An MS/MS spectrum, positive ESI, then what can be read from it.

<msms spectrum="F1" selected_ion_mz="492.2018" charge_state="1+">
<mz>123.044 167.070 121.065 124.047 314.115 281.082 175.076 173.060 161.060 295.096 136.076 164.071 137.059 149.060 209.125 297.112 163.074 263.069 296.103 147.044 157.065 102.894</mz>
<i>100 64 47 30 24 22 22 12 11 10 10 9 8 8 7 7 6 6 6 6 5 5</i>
<ion>"C7H7O2+" "C9H11O3+" "C8H9O+" "" "C18H18O5+•" "" "C11H11O2+" "C11H9O2+" "C10H9O2+" "C18H15O4+" "C8H10NO+" "" "C8H9O2+" "C9H9O2+" "" "C18H17O4+" "" "C17H11O3+" "" "C9H7O2+" "C11H9O+" ""</ion>
</msms>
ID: Tentative composition C28H30NO7+. The call may need more than this one scan. RT 427 s.

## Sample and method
Source: Piper
MS platform: Orbitrap ID-X
Preparation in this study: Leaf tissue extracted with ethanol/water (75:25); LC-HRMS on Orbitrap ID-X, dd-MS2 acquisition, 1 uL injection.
Extract: ethanol/water 75:25
Method: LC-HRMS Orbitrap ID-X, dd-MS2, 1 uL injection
Material: leaf
Study: Piper Plants LC-HRMS Screening
